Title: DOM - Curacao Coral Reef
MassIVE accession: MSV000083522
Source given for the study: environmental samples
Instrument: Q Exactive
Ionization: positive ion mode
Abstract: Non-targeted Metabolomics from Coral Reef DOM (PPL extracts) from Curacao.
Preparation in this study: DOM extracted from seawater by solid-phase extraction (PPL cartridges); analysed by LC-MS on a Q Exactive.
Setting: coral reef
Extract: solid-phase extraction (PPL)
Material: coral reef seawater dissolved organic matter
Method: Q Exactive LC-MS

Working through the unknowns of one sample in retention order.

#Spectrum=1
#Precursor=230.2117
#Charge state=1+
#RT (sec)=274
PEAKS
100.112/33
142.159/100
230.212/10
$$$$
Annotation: Likely formula C13H27NO2 ([M+H]+, ion C13H28NO2+). Estimated probability 0.89.
Structure candidates for C13H27NO2 [M+H]+, most likely first: methyl 3-(dibutylamino)-2-methylpropanoate, CCCCN(CCCC)CC(C)C(=O)OC, p=29% | ethyl 3-(dibutylamino)propanoate, CCCCN(CCCC)CCC(=O)OCC, p=4% | 1-(dibutylamino)pent-4-ene-2,3-diol, C=CC(O)C(O)CN(CCCC)CCCC, p=3% | none of these, p=64%
Peak formulas, by exact mass: m/z 100.112 C6H14N+ | m/z 142.159 C9H20N+ (C4H8O2 lost) | m/z 230.212 precursor

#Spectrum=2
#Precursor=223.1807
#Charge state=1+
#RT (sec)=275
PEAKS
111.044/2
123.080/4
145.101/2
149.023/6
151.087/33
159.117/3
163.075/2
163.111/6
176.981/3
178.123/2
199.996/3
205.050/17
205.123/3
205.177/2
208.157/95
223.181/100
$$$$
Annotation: Likely formula C13H22N2O ([M+H]+, ion C13H23N2O+). Estimated probability 0.74.
Structure candidates for C13H22N2O [M+H]+, most likely first: CCC(C)c1ncc(CC(C)C)nc1OC, p=8% | 2,6-ditert-butyl-3-methylpyrimidin-4-one, Cn1c(C(C)(C)C)nc(C(C)(C)C)cc1=O, p=6% | none of these, p=86%
Peak formulas, by exact mass: m/z 123.080 C8H11O+ | m/z 151.087 C8H11N2O+ (C5H12 lost) | m/z 163.111 C11H15O+ (C2H8N2 lost) | m/z 208.157 C12H20N2O+• | m/z 223.181 precursor

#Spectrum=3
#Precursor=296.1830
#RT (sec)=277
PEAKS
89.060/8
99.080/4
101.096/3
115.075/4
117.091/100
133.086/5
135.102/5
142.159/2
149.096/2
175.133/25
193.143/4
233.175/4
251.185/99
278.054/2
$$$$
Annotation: Small ions: 135.102 C6H15O3+, 117.091 C6H13O2+, 89.060 C4H9O2+. Ranked ion formulas (unconfirmed): C14H27NNaO4+ (score 0.09, explains 97%). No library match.

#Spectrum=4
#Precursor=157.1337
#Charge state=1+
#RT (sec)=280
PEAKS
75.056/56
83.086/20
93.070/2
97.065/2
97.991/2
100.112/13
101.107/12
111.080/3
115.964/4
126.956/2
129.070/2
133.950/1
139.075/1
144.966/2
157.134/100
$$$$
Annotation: Tentatively 1-cyclohexyl-3-methylurea, CNC(=O)NC1CCCCC1 (C8H16N2O, [M+H]+). Estimated probability 0.59.
Structure candidates for C8H16N2O [M+H]+, most likely first: 1-cyclohexyl-3-methylurea, CNC(=O)NC1CCCCC1, p=59% | none of these, p=41%
Peak formulas, by exact mass: m/z 75.056 C2H7N2O+ (C6H10 lost) | m/z 83.086 C6H11+ (C2H6N2O lost) | m/z 100.112 C6H14N+ (C2H3NO lost) | m/z 101.107 C5H13N2+ (C3H4O lost) | m/z 111.080 C7H11O+ (CH6N2 lost) | m/z 157.134 precursor

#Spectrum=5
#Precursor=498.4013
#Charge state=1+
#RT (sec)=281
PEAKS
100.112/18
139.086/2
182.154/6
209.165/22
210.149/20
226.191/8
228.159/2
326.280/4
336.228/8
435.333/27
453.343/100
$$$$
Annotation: Precursor loses C2H7N to 453.343. Small ions: 100.112 C6H14N+. No formula scored well. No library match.

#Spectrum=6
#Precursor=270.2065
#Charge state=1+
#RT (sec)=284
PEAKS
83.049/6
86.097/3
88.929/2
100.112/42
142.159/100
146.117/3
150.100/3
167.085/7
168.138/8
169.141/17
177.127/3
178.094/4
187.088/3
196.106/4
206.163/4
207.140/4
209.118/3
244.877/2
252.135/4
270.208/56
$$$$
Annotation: Ion formula probably C15H28NO3+. Estimated probability 0.79.
Peak formulas, by exact mass: m/z 83.049 C5H7O+ | m/z 100.112 C6H14N+ | m/z 142.159 C9H20N+ | m/z 168.138 C10H18NO+ | m/z 270.208 precursor

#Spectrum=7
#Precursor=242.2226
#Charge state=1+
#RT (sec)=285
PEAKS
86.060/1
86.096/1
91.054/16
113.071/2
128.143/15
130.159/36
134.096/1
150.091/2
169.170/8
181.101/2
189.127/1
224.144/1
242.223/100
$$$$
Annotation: Ranked ion formulas (unconfirmed): C13H28N3O+ (score 0.79, explains 74%). If right, neutral C13H27N3O, [M+H]+. Assuming C13H28N3O+: fragments: 169.170 C10H21N2+, 130.159 C8H20N+, 128.143 C8H18N+, 113.071 C5H9N2O+, 91.054 C7H7+. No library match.

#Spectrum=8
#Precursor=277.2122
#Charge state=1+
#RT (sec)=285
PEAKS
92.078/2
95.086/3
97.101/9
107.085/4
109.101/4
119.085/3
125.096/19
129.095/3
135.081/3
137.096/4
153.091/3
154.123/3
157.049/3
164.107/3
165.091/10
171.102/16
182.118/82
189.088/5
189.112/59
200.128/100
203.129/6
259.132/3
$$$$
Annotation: Small ions: 125.096 C8H13O+, 97.101 C7H13+. Ranked ion formulas (unconfirmed): C13H29N2O4+ (score 0.45, explains 69%). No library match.

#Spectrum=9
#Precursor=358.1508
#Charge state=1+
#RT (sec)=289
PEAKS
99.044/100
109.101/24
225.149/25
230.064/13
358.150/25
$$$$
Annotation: Ranked ion formulas (unconfirmed): C16H24NO8+ (score 0.70, explains 77%). Assuming C16H24NO8+: fragment formulas: 225.149 C13H21O3+, 109.101 C8H13+, 99.044 C5H7O2+. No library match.

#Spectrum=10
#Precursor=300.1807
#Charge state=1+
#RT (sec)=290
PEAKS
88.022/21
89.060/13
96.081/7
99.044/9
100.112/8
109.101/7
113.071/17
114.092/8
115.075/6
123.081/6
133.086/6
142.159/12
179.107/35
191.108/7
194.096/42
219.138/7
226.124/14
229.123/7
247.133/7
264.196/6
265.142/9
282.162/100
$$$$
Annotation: Small ions: 142.159 C9H20N+, 133.086 C6H13O3+, 115.075 C6H11O2+, 114.092 C6H12NO+, 113.071 C5H9N2O+, 109.101 C8H13+, 100.112 C6H14N+, 99.044 C5H7O2+, 96.081 C6H10N+, 89.060 C4H9O2+. No formula scored well. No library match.

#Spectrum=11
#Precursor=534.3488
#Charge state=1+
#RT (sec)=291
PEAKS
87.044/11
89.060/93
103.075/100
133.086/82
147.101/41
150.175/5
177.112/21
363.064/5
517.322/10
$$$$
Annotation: [M+NH4]+ of C23H48O12, probably COCCOCCOCCOCCOCCOCCOCCOCCOCCOCCOCCO. Class: Organooxygen compounds. Estimated probability 0.77.
Structure candidates for C23H48O12 [M+NH4]+, most likely first: COCCOCCOCCOCCOCCOCCOCCOCCOCCOCCOCCO, p=77% | none of these, p=23%
Peak formulas, by exact mass: m/z 87.044 C4H7O2+ | m/z 89.060 C4H9O2+ | m/z 103.075 C5H11O2+ from *CCOCCOC | m/z 133.086 C6H13O3+ | m/z 147.101 C7H15O3+ from *CCOCCOCCOC | m/z 177.112 C8H17O4+ | m/z 517.322 C23H49O12+ (NH3 lost)

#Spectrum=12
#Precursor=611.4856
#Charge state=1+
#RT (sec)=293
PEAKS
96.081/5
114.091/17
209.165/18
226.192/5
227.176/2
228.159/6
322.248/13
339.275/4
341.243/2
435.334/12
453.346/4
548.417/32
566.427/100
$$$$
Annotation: Precursor loses C2H7N to 566.427. Small ions: 114.091 C6H12NO+, 96.081 C6H10N+. No formula scored well. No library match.

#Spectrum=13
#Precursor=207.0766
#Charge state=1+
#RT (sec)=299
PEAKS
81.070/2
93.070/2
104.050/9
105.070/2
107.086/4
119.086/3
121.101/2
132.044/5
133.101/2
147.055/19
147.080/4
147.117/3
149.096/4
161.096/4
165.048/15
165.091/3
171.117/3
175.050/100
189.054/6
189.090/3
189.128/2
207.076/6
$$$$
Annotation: Likely formula C10H10N2O3 ([M+H]+, ion C10H11N2O3+). Estimated probability 0.70.
Peak formulas, by exact mass: m/z 104.050 C7H6N+ | m/z 132.044 C8H6NO+ (C2H5NO2 lost) | m/z 147.055 C8H7N2O+ (C2H4O2 lost) | m/z 175.050 C9H7N2O2+ (CH4O lost) | m/z 207.076 precursor

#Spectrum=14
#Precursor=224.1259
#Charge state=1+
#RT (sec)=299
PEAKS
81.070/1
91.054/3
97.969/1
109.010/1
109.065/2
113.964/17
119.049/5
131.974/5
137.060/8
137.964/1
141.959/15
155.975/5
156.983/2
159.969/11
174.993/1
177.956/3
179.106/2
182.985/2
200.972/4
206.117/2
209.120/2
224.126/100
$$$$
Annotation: Ion formula C10H19NNaO3+; adduct and structure open. Another ion of the same compound would help confirm this.

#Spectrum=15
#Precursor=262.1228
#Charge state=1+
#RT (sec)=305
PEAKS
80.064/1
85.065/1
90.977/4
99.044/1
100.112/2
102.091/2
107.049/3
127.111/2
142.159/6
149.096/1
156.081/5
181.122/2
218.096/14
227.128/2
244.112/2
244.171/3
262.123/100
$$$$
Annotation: Ion formula probably C18H16NO+. Estimated probability 0.69.
Structure candidates for C18H15NO [M+H]+, most likely first: Cn1c2c(c3ccccc31)C(=O)c1ccccc1CC2, p=11% | none of these, p=89%
Peak formulas, by exact mass: m/z 85.065 C5H9O+ | m/z 107.049 C7H7O+ | m/z 156.081 C11H10N+ | m/z 218.096 C16H12N+ (C2H4O lost) | m/z 244.112 C18H14N+ (H2O lost) | m/z 262.123 precursor

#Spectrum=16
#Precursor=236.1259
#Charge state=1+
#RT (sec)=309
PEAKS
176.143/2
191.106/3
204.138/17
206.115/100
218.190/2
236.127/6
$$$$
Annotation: Ion formula probably C11H19NNaO3+. Estimated probability 0.59.
Peak formulas, by exact mass: m/z 206.115 C10H17NNaO2+ (CH2O lost) | m/z 236.127 precursor

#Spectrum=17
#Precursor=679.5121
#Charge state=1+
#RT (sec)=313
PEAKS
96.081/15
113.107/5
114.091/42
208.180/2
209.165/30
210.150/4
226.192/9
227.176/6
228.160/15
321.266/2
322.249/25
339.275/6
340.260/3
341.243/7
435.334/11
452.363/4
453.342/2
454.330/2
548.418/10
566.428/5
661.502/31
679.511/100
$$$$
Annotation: Ion formula probably C36H67N6O6+. Estimated probability 0.81.
Peak formulas, by exact mass: m/z 96.081 C6H10N+ | m/z 113.107 C6H13N2+ | m/z 114.091 C6H12NO+ | m/z 208.180 C12H22N3+ | m/z 209.165 C12H21N2O+ | m/z 210.150 C12H20NO2+ | m/z 226.192 C12H24N3O+ | m/z 227.176 C12H23N2O2+ | m/z 228.160 C12H22NO3+ | m/z 322.249 C18H32N3O2+ | m/z 339.275 C18H35N4O2+ | m/z 340.260 C18H34N3O3+ | m/z 341.243 C18H33N2O4+ | m/z 435.334 C24H43N4O3+ | m/z 453.342 C24H45N4O4+ | m/z 566.428 C30H56N5O5+ | m/z 661.502 C36H65N6O5+ (H2O lost) | m/z 679.511 precursor

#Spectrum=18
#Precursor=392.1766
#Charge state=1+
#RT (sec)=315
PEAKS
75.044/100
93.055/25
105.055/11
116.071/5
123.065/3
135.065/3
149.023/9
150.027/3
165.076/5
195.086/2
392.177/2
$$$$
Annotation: Ion formula probably C13H30NO12+. Estimated probability 0.55.
Structure candidates for C13H26O12 [M+NH4]+, most likely first: COCOCOCOCOCOCOCOCOCOCOC(C)=O, p=22% | none of these, p=78%
Peak formulas, by exact mass: m/z 75.044 C3H7O2+ | m/z 93.055 C3H9O3+ | m/z 105.055 C4H9O3+ | m/z 149.023 C8H5O3+ | m/z 165.076 C6H13O5+ | m/z 392.177 precursor

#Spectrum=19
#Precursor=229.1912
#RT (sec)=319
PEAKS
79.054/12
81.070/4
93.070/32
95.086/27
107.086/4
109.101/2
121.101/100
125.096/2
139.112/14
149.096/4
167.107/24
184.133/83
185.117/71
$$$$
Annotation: Ion formula probably C12H25N2O2+. Estimated probability 0.55.
Peak formulas, by exact mass: m/z 79.054 C6H7+ | m/z 81.070 C6H9+ | m/z 93.070 C7H9+ | m/z 95.086 C7H11+ | m/z 121.101 C9H13+ | m/z 139.112 C9H15O+ (C3H10N2O lost) | m/z 184.133 C10H18NO2+ (C2H7N lost)

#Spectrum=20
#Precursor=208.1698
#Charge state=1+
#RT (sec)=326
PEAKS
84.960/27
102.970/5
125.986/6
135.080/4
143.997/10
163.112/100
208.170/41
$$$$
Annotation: Ion formula probably C13H22NO+. Estimated probability 0.88.
Peak formulas, by exact mass: m/z 135.080 C9H11O+ (C4H11N lost) | m/z 163.112 C11H15O+ (C2H7N lost) | m/z 208.170 precursor

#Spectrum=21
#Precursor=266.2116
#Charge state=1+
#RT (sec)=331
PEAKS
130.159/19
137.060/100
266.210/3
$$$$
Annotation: Likely formula C16H27NO2 ([M+H]+, ion C16H28NO2+). Class: Phenols. Estimated probability 0.89.
Peak formulas, by exact mass: m/z 130.159 C8H20N+ | m/z 137.060 C8H9O2+ | m/z 266.210 precursor

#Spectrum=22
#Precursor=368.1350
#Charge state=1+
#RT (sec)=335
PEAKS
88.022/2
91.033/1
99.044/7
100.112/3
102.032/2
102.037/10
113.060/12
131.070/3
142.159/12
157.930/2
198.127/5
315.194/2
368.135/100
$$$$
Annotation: Ranked ion formulas (unconfirmed): C18H26NO3S2+ (score 0.85, explains 84%). If right, neutral C18H25NO3S2, [M+H]+. Assuming C18H26NO3S2+: fragment formulas: 198.127 C14H16N+, 142.159 C9H20N+, 131.070 C6H11O3+, 113.060 C6H9O2+, 102.037 C4H8NS+, 100.112 C6H14N+, 99.044 C5H7O2+, 88.022 C3H6NS+. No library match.
